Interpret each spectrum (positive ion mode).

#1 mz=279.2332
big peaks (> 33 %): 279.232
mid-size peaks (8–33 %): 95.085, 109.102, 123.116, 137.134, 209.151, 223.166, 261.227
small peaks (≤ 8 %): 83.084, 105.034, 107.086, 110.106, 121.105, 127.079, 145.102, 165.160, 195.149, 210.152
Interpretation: Composition C18H31O2+; not identified further. RT 6.1 min.

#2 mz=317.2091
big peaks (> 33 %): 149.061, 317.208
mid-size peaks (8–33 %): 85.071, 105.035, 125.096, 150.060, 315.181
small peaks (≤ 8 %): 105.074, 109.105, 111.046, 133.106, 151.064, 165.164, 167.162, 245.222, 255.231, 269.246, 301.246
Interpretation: Composition C20H29O3+; not identified further. This scan alone may not settle the call. Estimated probability 0.90. RT 6.4 min.
Peak assignments: m/z 317.208 C20H29O3+ (precursor); m/z 165.164 C12H21+; m/z 149.061 C9H9O2+; m/z 125.096 C8H13O+; m/z 105.035 C7H5O+

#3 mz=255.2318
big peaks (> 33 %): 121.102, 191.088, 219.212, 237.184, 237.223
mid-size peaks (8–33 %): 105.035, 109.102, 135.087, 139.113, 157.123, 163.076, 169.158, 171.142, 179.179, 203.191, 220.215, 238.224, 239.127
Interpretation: Composition C16H31O2+; not identified further. Much of the strong signal is not assigned to this ion. RT 6.0 min.

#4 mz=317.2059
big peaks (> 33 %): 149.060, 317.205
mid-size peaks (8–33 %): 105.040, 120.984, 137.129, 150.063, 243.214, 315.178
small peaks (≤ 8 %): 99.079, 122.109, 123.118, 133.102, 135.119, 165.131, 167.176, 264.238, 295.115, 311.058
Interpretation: By mass alone: 133.102 C10H13+. RT 6.4 min.

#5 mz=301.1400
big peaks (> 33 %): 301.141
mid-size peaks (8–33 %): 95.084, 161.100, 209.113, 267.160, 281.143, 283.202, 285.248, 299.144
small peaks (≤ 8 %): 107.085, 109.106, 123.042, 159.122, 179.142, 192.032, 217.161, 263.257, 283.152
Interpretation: Ion formula probably C16H22NaO4+. This scan alone may not settle the call. RT 6.5 min.

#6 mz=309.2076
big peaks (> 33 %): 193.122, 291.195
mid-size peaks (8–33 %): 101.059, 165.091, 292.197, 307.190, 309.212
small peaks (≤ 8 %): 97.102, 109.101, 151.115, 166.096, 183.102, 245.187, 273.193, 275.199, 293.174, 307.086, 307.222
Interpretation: Ion C18H29O4+, likely [M+H]+ of C18H28O4; structure open. This scan alone may not settle the call. Estimated probability 0.71. RT 6.0 min.
Peak assignments: m/z 293.174 C17H25O4+; m/z 291.195 C18H27O3+; m/z 193.122 C12H17O2+; m/z 183.102 C10H15O3+; m/z 165.091 C10H13O2+; m/z 109.101 C8H13+; m/z 101.059 C5H9O2+; m/z 97.102 C7H13+

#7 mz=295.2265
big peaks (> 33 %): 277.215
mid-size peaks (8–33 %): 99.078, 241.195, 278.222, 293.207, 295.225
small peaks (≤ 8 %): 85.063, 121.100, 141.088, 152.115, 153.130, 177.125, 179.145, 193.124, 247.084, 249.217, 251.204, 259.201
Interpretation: Ion C18H31O3+, likely [M+H]+ of C18H30O3; structure open. Estimated probability 0.87. RT 6.3 min.
Peak assignments: m/z 295.225 C18H31O3+ (precursor); m/z 277.215 C18H29O2+; m/z 241.195 C18H25+; m/z 193.124 C12H17O2+; m/z 121.100 C9H13+

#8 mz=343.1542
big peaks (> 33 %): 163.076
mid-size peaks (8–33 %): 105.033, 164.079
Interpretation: Tentatively Di(propylene glycol) dibenzoate, CC(COCC(C)OC(=O)c1ccccc1)OC(=O)c1ccccc1 (C20H22O5, [M+H]+). Estimated probability 0.61. RT 6.3 min.
Peak assignments: m/z 163.076 C10H11O2+; m/z 105.033 C7H5O+
Ranked candidates for C20H22O5 [M+H]+: Di(propylene glycol) dibenzoate, CC(COCC(C)OC(=O)c1ccccc1)OC(=O)c1ccccc1 (0.61); 2-(2-benzoyloxypropoxy)propyl benzoate, CC(COC(=O)c1ccccc1)OCC(C)OC(=O)c1ccccc1 (0.11); 3-(3-benzoyloxypropoxy)propyl benzoate, O=C(OCCCOCCCOC(=O)c1ccccc1)c1ccccc1 (0.10); 2-(1-benzoyloxypropan-2-yloxy)propyl benzoate, CC(COC(=O)c1ccccc1)OC(C)COC(=O)c1ccccc1 (0.09); not listed (0.09)

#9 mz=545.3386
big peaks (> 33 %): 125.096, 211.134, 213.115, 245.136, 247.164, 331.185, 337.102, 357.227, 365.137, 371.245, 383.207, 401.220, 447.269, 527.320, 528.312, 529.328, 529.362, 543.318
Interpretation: Losses from the precursor: NH3 to 528.312. RT 6.4 min.

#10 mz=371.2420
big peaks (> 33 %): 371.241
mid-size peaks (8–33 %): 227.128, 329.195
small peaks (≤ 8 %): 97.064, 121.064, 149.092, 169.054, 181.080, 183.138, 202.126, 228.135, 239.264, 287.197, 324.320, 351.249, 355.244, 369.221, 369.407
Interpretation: Ion formula probably C18H36NaO6+. This ion alone may not settle the call. RT 6.7 min.

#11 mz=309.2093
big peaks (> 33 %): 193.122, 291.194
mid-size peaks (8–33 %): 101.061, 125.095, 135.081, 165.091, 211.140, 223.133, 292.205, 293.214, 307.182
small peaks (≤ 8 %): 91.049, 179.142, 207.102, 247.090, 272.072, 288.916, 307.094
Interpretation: By mass alone: 101.061 C5H9O2+. RT 6.0 min.

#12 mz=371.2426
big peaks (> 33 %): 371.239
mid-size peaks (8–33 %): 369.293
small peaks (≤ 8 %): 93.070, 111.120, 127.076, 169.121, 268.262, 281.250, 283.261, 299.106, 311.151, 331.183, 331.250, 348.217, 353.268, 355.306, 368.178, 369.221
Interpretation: By mass alone: 127.076 C7H11O2+, 93.070 C7H9+. RT 6.5 min.

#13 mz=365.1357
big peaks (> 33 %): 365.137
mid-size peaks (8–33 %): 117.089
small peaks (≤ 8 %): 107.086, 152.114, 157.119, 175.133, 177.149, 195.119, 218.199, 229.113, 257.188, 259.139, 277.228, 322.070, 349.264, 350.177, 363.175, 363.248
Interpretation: Composition C20H22NaO5+; not identified further. This ion alone may not settle the call. RT 6.6 min.

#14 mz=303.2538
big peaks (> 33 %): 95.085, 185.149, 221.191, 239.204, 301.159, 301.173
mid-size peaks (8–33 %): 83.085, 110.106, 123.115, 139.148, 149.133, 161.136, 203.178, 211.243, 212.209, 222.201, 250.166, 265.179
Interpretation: Ion formula probably C17H35O4+. Much of the strong signal is not assigned to this ion. RT 6.1 min.

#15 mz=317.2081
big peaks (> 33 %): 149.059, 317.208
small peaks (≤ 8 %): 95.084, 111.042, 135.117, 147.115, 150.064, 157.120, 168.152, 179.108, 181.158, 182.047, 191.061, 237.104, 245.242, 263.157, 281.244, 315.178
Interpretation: Ion formula probably C18H30NaO3+. Estimated probability 0.60. RT 6.4 min.
Peak assignments: m/z 317.208 C18H30NaO3+ (precursor); m/z 181.158 C12H21O+; m/z 149.059 C9H9O2+; m/z 135.117 C10H15+; m/z 111.042 C4H8NaO2+

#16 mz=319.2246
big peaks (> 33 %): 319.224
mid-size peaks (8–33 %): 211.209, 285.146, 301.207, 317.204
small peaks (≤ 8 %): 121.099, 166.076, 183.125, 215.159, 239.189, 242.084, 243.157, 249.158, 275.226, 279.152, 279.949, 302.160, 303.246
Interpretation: Ion formula probably C18H32NaO3+. This ion alone may not settle the call. RT 6.2 min.

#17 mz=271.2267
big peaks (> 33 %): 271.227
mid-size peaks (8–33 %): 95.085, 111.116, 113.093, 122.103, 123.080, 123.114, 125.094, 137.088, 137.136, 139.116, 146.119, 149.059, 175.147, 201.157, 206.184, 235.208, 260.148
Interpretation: Ion formula probably C16H31O3+. RT 6.2 min.

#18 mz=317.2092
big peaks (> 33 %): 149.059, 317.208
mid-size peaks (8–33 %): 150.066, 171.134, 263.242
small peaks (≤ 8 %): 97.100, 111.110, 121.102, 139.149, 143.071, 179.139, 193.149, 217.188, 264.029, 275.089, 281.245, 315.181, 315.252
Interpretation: By mass alone: 139.149 C10H19+, 121.102 C9H13+. RT 6.4 min.

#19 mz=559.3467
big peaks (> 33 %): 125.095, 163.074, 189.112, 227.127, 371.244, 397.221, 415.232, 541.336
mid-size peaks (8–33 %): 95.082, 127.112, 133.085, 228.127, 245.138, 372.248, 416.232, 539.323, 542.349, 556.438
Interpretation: Ion formula probably C29H51O10+. RT 6.6 min.
Peak assignments: m/z 541.336 C29H49O9+; m/z 415.232 C21H35O8+; m/z 397.221 C21H33O7+; m/z 371.244 C20H35O6+; m/z 245.138 C12H21O5+; m/z 227.127 C12H19O4+; m/z 189.112 C9H17O4+; m/z 133.085 C6H13O3+; m/z 127.112 C8H15O+; m/z 125.095 C8H13O+

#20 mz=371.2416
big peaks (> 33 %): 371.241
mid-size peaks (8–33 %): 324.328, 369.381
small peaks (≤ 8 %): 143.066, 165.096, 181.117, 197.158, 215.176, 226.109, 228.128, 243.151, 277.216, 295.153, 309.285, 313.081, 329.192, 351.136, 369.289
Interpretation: Ion formula probably C18H36NaO6+. This ion alone may not settle the call. RT 6.7 min.

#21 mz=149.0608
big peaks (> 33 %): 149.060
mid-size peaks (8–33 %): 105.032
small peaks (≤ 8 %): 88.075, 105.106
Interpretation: Ion formula probably C9H9O2+. This scan alone may not settle the call. Estimated probability 0.50. RT 6.4 min.
Peak assignments: m/z 149.060 C9H9O2+ (precursor); m/z 105.032 C7H5O+
Ranked candidates for C9H8O2 [M+H]+: Vinyl benzoate, C=COC(=O)c1ccccc1 (0.16); not listed (0.84)

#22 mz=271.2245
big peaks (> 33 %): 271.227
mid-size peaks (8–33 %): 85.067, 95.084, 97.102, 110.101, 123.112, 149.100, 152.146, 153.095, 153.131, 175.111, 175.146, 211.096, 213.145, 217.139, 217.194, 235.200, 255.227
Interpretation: Ion formula probably C16H31O3+. This scan alone may not settle the call. RT 6.2 min.

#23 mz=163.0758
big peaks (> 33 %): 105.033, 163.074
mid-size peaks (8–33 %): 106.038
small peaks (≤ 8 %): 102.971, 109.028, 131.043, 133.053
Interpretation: Formula candidates: C10H11O2+, score 0.65. Under C10H11O2+: assigned ions: 109.028 C6H5O2+, 105.033 C7H5O+. RT 6.2 min.

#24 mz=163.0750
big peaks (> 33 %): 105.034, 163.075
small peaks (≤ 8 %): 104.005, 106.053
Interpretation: Ion C10H11O2+, likely [M+H]+ of C10H10O2; structure open. Estimated probability 0.86. RT 6.2 min.
Peak assignments: m/z 163.075 C10H11O2+ (precursor); m/z 105.034 C7H5O+
Ranked candidates for C10H10O2 [M+H]+: Benzoylacetone, CC(=O)CC(=O)c1ccccc1 (0.30); Allyl benzoate, C=CCOC(=O)c1ccccc1 (0.09); 1-(7-methoxycyclohepta-1,3,4,6-tetraen-1-yl)ethanone, COC1=CC=C=CC=C1C(C)=O (0.05); not listed (0.56)

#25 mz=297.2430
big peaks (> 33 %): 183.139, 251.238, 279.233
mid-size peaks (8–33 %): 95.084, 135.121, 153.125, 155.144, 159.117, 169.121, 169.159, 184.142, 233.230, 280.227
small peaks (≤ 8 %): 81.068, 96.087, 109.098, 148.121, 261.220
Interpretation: Ion C18H33O3+, likely [M+H]+ of C18H32O3; structure open. Estimated probability 0.79. RT 6.6 min.
Peak assignments: m/z 279.233 C18H31O2+; m/z 261.220 C18H29O+; m/z 251.238 C17H31O+; m/z 183.139 C11H19O2+; m/z 169.159 C11H21O+; m/z 159.117 C12H15+; m/z 155.144 C10H19O+

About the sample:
Species named by the depositors: Homo sapiens
Instrument: maXis
Preparation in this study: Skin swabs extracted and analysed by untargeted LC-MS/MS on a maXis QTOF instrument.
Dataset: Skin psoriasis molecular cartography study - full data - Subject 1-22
Tags: Skin, Psoriasis
Accession: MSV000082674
